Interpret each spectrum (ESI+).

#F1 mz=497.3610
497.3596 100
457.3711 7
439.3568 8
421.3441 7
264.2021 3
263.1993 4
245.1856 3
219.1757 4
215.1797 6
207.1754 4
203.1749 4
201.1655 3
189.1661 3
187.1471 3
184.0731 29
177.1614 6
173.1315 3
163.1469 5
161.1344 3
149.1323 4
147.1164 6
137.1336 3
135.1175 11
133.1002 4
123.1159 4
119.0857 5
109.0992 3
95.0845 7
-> By mass alone: 173.1315 C13H17+, 149.1323 C11H17+, 147.1164 C11H15+, 123.1159 C9H15+, 119.0857 C9H11+. RT = 6.5 min

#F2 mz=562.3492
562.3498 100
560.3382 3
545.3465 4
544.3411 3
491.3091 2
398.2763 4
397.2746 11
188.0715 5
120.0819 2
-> Ion formula C33H49NNaO5+; adduct and structure open. A better scan would help confirm this. RT = 6.4 min

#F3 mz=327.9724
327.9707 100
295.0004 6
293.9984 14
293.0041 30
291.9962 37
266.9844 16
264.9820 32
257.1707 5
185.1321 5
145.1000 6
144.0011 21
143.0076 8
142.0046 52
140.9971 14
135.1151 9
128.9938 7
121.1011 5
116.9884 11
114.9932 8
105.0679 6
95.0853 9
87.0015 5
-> Precursor loses HCl to 291.9962. By mass alone: 121.1011 C9H13+, 95.0853 C7H11+. RT = 6.5 min

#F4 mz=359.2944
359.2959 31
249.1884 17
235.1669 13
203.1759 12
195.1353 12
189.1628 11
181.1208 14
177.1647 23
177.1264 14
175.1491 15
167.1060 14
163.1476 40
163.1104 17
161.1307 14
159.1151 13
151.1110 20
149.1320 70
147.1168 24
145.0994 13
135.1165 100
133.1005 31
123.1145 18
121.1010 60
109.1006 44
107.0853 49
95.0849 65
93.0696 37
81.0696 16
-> Tentatively Lithocholic acid, CC(CCC(=O)O)C1CCC2C3CCC4CC(O)CCC4(C)C3CCC12C (C24H40O3, [M+H-H2O]+). Estimated probability 0.60. RT = 7.0 min.
Candidates for C24H40O3 [M+H-H2O]+, with the chance of each: 0.60 Lithocholic acid, CC(CCC(=O)O)C1CCC2C3CCC4CC(O)CCC4(C)C3CCC12C; 0.04 CC(CCC(=O)O)C1CCC2C3CCC4CCCC(O)C4(C)C3CCC12C; 0.03 7alpha-Hydroxy-5beta-cholan-24-oic Acid, CC(CCC(=O)O)C1CCC2C3C(O)CC4CCCCC4(C)C3CCC12C; 0.33 other
Peak formulas, by exact mass: 81.0696: C6H9+; 93.0696: C7H9+; 95.0849: C7H11+; 107.0853: C8H11+; 109.1006: C8H13+; 121.1010: C9H13+; 133.1005: C10H13+; 135.1165: C10H15+; 147.1168: C11H15+; 149.1320: C11H17+; 151.1110: C10H15O+; 163.1104: C11H15O+ (loss of C13H24O); 163.1476: C12H19+ (loss of C12H20O2); 167.1060: C10H15O2+ (loss of C14H24); 177.1264: C12H17O+ (loss of C12H22O); 181.1208: C11H17O2+ (loss of C13H22); 189.1628: C14H21+ (loss of C10H18O2); 359.2959: precursor

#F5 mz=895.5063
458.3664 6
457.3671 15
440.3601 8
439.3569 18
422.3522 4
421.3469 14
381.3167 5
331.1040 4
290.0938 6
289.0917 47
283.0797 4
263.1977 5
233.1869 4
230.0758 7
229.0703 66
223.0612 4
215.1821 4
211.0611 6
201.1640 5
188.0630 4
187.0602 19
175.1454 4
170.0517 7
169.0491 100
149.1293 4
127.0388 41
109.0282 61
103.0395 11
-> C47H75O16+; most likely C47H74O16 as [M+H]+. No structure assigned. Estimated probability 0.80. RT = 6.3 min.
Peak formulas, by exact mass: 103.0395: C4H7O3+; 109.0282: C6H5O2+; 127.0388: C6H7O3+; 169.0491: C8H9O4+; 187.0602: C8H11O5+; 201.1640: C15H21+; 229.0703: C10H13O6+; 289.0917: C12H17O8+; 421.3469: C30H45O+; 439.3569: C30H47O2+; 457.3671: C30H49O3+

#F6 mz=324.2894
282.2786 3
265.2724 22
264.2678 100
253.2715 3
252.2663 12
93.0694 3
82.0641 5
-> A weak lead: Cer 20:1;O2, C20H39NO3, [M+H-H2O]+. A better scan would help confirm this. Estimated probability 0.62. RT = 7.1 min.
Peak formulas, by exact mass: 82.0641: C5H8N+; 264.2678: C18H34N+ (loss of C2H4O2)

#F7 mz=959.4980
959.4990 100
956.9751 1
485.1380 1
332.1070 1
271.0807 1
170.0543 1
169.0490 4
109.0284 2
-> C49H76NaO17+; most likely C49H76O17 as [M+Na]+. No structure assigned. This ion alone may not settle the call. Estimated probability 0.81. RT = 6.7 min.
Peak formulas, by exact mass: 109.0284: C6H5O2+; 169.0490: C8H9O4+; 271.0807: C12H15O7+; 485.1380: C32H21O5+; 959.4990: precursor

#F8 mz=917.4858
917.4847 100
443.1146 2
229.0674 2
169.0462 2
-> Ion formula probably C47H74NaO16+. A better scan would help confirm this. Estimated probability 0.74. RT = 6.2 min.
Peak formulas, by exact mass: 169.0462: C6H10NaO4+; 229.0674: C8H14NaO6+; 443.1146: C17H24NaO12+; 917.4847: precursor

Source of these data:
Organism or sample type: Acinonyx jubatus
Instrument: maXis
Sample metadata: treatment: original diet (Special Beef); material: feces; method: C18 positive ESI maXis; health: unhealthy
Title: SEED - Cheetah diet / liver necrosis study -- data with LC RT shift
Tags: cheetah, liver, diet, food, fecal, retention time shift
